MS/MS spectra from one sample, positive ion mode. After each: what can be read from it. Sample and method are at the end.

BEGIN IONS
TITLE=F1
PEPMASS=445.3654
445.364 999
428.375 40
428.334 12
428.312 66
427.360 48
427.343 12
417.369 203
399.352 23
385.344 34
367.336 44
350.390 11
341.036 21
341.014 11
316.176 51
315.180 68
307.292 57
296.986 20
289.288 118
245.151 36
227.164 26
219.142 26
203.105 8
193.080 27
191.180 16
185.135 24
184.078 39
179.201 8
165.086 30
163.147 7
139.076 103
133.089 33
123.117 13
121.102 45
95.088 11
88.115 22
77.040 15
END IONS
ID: Fragments with one fitting formula: 123.117 C9H15+, 121.102 C9H13+. No confident formula. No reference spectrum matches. It comes off at 4.9 min.

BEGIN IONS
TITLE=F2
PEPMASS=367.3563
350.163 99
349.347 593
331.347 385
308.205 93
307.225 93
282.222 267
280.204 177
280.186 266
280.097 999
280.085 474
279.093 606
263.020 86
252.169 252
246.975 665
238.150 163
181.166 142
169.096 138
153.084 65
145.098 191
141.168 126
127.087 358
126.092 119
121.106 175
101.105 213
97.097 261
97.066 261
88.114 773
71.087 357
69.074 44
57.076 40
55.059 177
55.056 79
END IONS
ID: Mass differences fit H2O to 349.347. Fragments with one fitting formula: 126.092 C7H12NO+. No confident formula. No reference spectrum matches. It comes off at 4.8 min.

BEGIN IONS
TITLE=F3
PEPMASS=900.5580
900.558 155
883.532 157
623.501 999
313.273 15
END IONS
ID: Mass differences fit NH3 to 883.532. C47H83NO13P+; most likely C47H79O13P as [M+NH4]+. No structure assigned. Likely class: Glycerophospholipids. (p = 0.90). It comes off at 5.0 min.

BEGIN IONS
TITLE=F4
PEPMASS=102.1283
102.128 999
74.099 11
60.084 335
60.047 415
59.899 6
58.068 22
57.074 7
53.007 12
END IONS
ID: Best ion formula, uncertain: C6H16N+. It comes off at 4.8 min.

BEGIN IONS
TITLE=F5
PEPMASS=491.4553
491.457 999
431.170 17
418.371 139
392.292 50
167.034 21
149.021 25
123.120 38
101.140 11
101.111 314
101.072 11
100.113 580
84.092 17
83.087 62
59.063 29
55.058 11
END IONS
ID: Tentatively CCCCCCCCCCCCCCCCCCC1CC(=O)N(C2CC(C)(C)NC(C)(C)C2)C1=O or a related isomer (C31H58N2O2, [M+H]+). A better scan would help confirm this. (p = 0.64). It comes off at 4.7 min.
Ranked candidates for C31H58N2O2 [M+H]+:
CCCCCCCCCCCCCCCCCCC1CC(=O)N(C2CC(C)(C)NC(C)(C)C2)C1=O, p=0.64
not listed, p=0.36

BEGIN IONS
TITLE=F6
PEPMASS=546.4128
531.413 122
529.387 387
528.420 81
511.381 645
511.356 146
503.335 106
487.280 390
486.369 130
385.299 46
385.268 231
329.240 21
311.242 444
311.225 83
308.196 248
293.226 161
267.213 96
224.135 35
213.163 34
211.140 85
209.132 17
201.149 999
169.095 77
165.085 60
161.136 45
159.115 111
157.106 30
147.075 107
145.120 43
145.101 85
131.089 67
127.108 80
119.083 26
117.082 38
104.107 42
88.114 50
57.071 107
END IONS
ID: Mass differences fit NH3 to 529.387, H2O + NH3 to 511.381. Assigned ions: 529.387 C33H53O5+, 511.381 C33H51O4+, 201.149 C11H21O3+. Best ion formula, uncertain: C33H56NO5+. (p = 0.80). It comes off at 4.8 min.

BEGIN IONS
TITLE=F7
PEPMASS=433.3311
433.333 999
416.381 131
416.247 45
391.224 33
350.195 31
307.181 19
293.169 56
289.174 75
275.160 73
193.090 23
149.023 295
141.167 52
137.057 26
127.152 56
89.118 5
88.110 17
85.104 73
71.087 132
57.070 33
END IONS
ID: The ion is C27H45O4+. A better scan would help confirm this. It comes off at 4.9 min.

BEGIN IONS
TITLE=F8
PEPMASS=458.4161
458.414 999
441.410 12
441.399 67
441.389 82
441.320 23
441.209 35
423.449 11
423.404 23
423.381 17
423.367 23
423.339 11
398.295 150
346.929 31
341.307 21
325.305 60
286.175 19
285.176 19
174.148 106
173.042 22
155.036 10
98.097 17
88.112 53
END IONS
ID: Mass differences fit H2O + NH3 to 423.381. Fragments with one fitting formula: 98.097 C6H12N+, 88.112 C5H14N+. No confident formula. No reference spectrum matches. It comes off at 5.0 min.

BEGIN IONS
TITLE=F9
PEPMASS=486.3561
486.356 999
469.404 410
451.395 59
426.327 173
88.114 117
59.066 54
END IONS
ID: Best ion formula, uncertain: C28H49NNaO4+. Another ion of the same compound would help confirm this. It comes off at 4.8 min.

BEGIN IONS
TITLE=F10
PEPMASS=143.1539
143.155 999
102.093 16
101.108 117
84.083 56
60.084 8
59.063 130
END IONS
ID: Mass differences fit C3H6 to 101.108. C8H19N2+; most likely C8H18N2 as [M+H]+. No structure assigned. It comes off at 4.8 min.

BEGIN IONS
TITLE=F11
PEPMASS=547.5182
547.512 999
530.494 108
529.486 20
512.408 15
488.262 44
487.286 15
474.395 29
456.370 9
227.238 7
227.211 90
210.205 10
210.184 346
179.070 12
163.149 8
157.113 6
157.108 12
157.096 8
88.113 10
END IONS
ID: Mass differences fit NH3 to 530.494. Tentative formulas, best first: C35H67N2O2+ (58% of fragment height). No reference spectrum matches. It comes off at 4.9 min.

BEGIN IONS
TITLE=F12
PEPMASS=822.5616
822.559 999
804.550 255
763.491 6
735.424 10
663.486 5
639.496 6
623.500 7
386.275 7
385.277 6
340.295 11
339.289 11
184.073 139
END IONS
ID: Fragments: 804.550 C46H79NO8P+, 339.289 C21H39O3+, 184.073 C5H15NO4P+. Likely the lipid PC 38:6;O (C46H80NO9P, [M+H]+). (p = 0.82). It comes off at 4.9 min.

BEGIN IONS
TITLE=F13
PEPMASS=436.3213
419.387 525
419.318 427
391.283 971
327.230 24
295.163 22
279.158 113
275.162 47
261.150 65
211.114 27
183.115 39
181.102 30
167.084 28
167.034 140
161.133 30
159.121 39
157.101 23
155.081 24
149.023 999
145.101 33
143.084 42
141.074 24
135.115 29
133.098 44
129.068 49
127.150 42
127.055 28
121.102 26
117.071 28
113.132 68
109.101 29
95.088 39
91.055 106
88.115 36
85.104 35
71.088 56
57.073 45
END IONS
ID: Fragments with one fitting formula: 113.132 C8H17+, 91.055 C7H7+. No confident formula. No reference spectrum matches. It comes off at 4.9 min.

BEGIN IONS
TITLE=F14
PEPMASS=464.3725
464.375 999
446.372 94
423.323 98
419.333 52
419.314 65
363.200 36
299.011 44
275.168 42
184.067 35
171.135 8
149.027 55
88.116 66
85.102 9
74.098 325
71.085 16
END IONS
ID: Best ion formula, uncertain: C28H50NO4+. A better scan would help confirm this. It comes off at 4.8 min.

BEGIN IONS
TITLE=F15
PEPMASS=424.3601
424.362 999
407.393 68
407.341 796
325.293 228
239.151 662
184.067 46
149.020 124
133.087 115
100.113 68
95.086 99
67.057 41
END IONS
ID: Fragments: 239.151 C10H23O6+, 95.086 C7H11+. Best ion formula, uncertain: C22H50NO6+. It comes off at 5.1 min.

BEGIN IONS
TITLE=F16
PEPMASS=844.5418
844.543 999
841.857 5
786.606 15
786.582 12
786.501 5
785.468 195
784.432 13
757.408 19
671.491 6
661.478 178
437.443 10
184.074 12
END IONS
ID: Mass differences fit C3H9N to 785.468. Best ion formula, uncertain: C46H80NNaO9P+. A better scan would help confirm this. It comes off at 4.8 min.

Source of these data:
Organism or sample type: Mus musculus
Study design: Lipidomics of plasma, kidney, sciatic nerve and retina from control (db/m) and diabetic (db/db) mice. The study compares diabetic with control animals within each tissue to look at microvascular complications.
Sample metadata: health: diabetic; genotype: db/db; enos background: +/+; material: kidney
Title: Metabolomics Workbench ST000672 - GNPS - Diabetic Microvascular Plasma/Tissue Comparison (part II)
Tags: Metabolomics Workbench, ST000672, MS analysis
